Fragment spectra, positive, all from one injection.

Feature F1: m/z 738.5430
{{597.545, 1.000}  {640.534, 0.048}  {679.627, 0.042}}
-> Tentatively the lipid HexCer 34:1;O3 (C40H77NO9, [M+Na]+). Another ion of the same compound would help confirm this. (p = 0.59). Retention time: 3073 s.
Fragment ions: m/z 597.545 C37H73O5+

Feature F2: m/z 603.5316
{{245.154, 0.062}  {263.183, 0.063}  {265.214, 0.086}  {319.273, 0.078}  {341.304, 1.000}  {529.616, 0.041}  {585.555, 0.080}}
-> Best ion formula, uncertain: C39H71O4+. (p = 0.84). Retention time: 3084 s.
Fragment ions: m/z 245.154 C16H21O2+; m/z 341.304 C21H41O3+

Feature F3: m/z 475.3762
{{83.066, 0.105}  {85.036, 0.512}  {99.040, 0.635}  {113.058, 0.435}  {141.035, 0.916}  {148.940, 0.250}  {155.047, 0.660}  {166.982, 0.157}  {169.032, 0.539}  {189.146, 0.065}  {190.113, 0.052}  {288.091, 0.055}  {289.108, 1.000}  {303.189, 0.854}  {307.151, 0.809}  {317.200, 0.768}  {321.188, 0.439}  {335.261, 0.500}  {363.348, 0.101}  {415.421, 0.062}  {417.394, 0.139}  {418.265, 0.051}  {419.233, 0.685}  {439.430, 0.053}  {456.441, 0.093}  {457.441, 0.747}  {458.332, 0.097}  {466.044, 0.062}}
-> The ion is C30H51O4+. This scan alone may not settle the call. Some main peaks are unassigned, so the spectrum may be mixed. Retention time: 3064 s.

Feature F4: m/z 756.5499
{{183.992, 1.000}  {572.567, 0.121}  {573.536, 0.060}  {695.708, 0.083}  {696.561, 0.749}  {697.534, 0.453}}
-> Best ion formula, uncertain: C42H79NO8P+. This scan alone may not settle the call. Retention time: 3093 s.

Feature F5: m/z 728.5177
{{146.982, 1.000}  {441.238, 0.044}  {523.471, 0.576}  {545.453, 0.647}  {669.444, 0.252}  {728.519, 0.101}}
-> Likely formula C38H76NO8P ([M+Na]+, ion C38H76NNaO8P+). Likely class: Glycerophospholipids. (p = 0.90). Retention time: 3059 s.
Fragment ions: m/z 146.982 C2H5NaO4P+; m/z 441.238 C21H39NaO6P+; m/z 545.453 C33H62NaO4+; m/z 669.444 C35H67NaO8P+ (C3H9N lost); m/z 728.519 C38H76NNaO8P+ (precursor)

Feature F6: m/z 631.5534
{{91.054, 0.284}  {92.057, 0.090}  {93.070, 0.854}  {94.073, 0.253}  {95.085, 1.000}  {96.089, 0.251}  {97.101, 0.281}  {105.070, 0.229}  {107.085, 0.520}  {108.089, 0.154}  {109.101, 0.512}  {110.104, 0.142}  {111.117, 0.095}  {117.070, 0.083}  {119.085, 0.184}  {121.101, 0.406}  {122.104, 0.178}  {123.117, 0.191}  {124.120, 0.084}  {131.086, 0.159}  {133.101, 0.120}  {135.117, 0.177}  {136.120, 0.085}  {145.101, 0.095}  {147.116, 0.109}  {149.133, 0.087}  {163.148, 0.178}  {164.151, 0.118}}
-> Fragments with one fitting formula: 163.148 C12H19+, 149.133 C11H17+, 147.116 C11H15+, 145.101 C11H13+, 135.117 C10H15+, 133.101 C10H13+, 131.086 C10H11+, 123.117 C9H15+, 121.101 C9H13+, 119.085 C9H11+, 117.070 C9H9+, 111.117 C8H15+, 109.101 C8H13+, 107.085 C8H11+, 105.070 C8H9+, 97.101 C7H13+, 95.085 C7H11+, 93.070 C7H9+, 91.054 C7H7+. Formula candidates: C43H71N2O+ 0.15. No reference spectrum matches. Retention time: 3111 s.

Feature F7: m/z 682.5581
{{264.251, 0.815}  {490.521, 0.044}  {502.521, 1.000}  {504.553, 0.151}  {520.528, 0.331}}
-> Likely inorganic or metal-containing ion. (p = 0.80). Retention time: 3139 s.

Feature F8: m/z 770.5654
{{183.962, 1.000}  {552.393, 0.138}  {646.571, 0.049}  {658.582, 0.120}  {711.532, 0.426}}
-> Best ion formula, uncertain: C43H81NO8P+. This scan alone may not settle the call. Some main peaks are unassigned, so the spectrum may be mixed. Retention time: 3105 s.

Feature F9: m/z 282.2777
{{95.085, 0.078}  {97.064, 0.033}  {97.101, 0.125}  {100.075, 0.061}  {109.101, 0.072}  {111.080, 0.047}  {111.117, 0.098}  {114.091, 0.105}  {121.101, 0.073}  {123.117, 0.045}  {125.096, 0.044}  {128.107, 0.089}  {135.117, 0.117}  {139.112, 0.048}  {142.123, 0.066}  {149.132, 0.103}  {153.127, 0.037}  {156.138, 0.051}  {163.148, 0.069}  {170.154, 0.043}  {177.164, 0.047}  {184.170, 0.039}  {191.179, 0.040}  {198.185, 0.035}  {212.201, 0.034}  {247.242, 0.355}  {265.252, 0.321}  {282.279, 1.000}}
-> Tentatively the lipid FA 18:1 amide (C18H35NO, [M+H]+). (p = 0.61). Retention time: 3033 s.
Fragment ions: m/z 95.085 C7H11+; m/z 97.064 C6H9O+; m/z 97.101 C7H13+; m/z 100.075 C5H10NO+; m/z 109.101 C8H13+; m/z 111.080 C7H11O+; m/z 111.117 C8H15+; m/z 114.091 C6H12NO+; m/z 121.101 C9H13+; m/z 123.117 C9H15+; m/z 125.096 C8H13O+; m/z 128.107 C7H14NO+; m/z 135.117 C10H15+; m/z 139.112 C9H15O+; m/z 142.123 C8H16NO+; m/z 149.132 C11H17+; m/z 153.127 C10H17O+; m/z 156.138 C9H18NO+; m/z 170.154 C10H20NO+; m/z 184.170 C11H22NO+ (C7H14 lost); m/z 198.185 C12H24NO+ (C6H12 lost); m/z 212.201 C13H26NO+ (C5H10 lost); m/z 247.242 C18H31+ (H2O + NH3 lost); m/z 265.252 C18H33O+ (NH3 lost); m/z 282.279 C18H36NO+ (precursor)

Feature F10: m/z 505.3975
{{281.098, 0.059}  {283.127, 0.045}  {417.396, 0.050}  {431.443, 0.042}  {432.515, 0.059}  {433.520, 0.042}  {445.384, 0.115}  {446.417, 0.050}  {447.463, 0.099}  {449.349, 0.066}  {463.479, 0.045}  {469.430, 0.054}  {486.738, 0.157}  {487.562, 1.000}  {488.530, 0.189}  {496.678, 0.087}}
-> The ion is C30H53N2O4+. This scan alone may not settle the call. Retention time: 3075 s.

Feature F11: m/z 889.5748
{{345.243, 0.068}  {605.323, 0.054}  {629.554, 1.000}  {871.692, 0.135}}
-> Best ion formula, uncertain: C47H86O13P+. Retention time: 3095 s.

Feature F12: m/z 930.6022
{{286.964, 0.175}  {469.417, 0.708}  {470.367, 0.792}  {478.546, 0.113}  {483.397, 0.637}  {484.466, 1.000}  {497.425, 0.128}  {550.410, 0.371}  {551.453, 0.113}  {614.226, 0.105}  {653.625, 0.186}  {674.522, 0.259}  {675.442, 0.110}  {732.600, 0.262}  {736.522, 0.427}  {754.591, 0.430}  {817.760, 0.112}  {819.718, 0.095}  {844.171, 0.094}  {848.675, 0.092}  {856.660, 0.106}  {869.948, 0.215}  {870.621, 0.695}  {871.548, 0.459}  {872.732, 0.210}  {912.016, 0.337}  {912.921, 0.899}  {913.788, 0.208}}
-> Best ion formula, uncertain: C49H89NO13P+. (p = 0.68). Retention time: 3126 s.
Fragment ions: m/z 550.410 C32H56NO6+; m/z 551.453 C30H63O8+; m/z 675.442 C32H68O12P+; m/z 732.600 C41H82NO9+; m/z 754.591 C47H81NO4P+

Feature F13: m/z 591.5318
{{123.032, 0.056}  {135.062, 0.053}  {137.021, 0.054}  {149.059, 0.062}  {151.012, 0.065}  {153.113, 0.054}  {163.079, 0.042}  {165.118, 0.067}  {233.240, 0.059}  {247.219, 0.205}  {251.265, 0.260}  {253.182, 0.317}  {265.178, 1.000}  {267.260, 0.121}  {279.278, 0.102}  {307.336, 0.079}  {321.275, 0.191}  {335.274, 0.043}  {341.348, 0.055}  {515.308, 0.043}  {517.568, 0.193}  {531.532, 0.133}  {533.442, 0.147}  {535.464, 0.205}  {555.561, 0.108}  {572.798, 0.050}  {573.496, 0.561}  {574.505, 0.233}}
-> Best ion formula, uncertain: C38H71O4+. This scan alone may not settle the call. Retention time: 3071 s.

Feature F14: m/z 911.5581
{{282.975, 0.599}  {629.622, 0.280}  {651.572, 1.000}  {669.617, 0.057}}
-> Likely the lipid PI 38:3 (C47H85O13P, [M+Na]+). This scan alone may not settle the call. (p = 0.76). Retention time: 3097 s.
Fragment ions: m/z 651.572 C44H75O3+

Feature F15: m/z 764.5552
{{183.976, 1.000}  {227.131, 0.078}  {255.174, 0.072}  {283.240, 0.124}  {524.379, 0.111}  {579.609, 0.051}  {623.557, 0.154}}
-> Tentatively the lipid PC O-36:6 (C44H78NO7P, [M+H]+). This scan alone may not settle the call. (p = 0.67). Retention time: 3132 s.
Fragment ions: m/z 255.174 C18H23O+

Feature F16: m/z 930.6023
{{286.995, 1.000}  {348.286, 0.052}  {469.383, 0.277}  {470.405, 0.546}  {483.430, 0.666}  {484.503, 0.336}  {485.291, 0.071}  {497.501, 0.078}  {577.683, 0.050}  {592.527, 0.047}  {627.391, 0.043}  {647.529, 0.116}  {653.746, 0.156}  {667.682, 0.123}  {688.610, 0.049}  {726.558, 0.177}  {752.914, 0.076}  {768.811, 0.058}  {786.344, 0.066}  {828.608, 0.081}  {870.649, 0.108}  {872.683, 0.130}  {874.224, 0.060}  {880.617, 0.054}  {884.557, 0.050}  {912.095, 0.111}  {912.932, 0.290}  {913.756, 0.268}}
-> Tentatively the lipid PI 40:5 (C49H85O13P, [M+NH4]+). Retention time: 3038 s.

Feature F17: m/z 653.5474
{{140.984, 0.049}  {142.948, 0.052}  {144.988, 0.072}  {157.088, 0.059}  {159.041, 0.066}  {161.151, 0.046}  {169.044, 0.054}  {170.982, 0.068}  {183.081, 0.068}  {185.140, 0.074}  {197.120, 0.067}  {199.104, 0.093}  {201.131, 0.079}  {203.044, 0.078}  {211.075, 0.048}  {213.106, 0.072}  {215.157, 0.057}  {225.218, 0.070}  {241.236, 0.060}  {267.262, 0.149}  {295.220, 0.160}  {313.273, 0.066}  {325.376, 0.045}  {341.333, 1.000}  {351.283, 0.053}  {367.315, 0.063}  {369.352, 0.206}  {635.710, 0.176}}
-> The ion is C43H73O4+. This scan alone may not settle the call. Some main peaks are unassigned, so the spectrum may be mixed. Retention time: 3124 s.

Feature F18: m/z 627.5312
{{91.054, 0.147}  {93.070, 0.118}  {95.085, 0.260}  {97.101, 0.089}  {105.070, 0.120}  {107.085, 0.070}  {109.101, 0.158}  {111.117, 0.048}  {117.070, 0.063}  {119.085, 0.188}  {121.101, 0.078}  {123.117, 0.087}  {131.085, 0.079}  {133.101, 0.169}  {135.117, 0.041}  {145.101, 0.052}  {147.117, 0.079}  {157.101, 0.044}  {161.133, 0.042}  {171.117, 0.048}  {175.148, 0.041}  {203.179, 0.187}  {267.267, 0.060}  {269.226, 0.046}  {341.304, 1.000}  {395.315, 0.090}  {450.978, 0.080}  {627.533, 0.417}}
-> Best ion formula, uncertain: C41H71O4+. Retention time: 3075 s.
Fragment ions: m/z 91.054 C7H7+; m/z 93.070 C7H9+; m/z 95.085 C7H11+; m/z 97.101 C7H13+; m/z 105.070 C8H9+; m/z 107.085 C8H11+; m/z 109.101 C8H13+; m/z 111.117 C8H15+; m/z 117.070 C9H9+; m/z 119.085 C9H11+; m/z 121.101 C9H13+; m/z 123.117 C9H15+; m/z 131.085 C10H11+; m/z 133.101 C10H13+; m/z 135.117 C10H15+; m/z 145.101 C11H13+; m/z 147.117 C11H15+; m/z 157.101 C12H13+; m/z 161.133 C12H17+; m/z 171.117 C13H15+; m/z 175.148 C13H19+; m/z 203.179 C15H23+; m/z 267.267 C18H35O+; m/z 269.226 C20H29+; m/z 341.304 C21H41O3+; m/z 395.315 C24H43O4+; m/z 627.533 C41H71O4+ (precursor)

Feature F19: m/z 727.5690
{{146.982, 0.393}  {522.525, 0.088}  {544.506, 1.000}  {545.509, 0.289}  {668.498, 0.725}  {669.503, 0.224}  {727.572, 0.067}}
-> Likely formula C39H81N2O6P ([M+Na]+, ion C39H81N2NaO6P+). (p = 0.87). Retention time: 3128 s.
Fragment ions: m/z 146.982 C2H5NaO4P+; m/z 522.525 C34H68NO2+; m/z 544.506 C34H67NNaO2+; m/z 668.498 C36H72NNaO6P+ (C3H9N lost); m/z 727.572 C39H81N2NaO6P+ (precursor)

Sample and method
Species: Homo sapiens
MS platform: LTQ Orbitrap Velos
Material: Calu-3 2B4 cells
Treatment: icMERS-CoV infection
Time: 18 hours
Method: lipidomics, positive mode
Data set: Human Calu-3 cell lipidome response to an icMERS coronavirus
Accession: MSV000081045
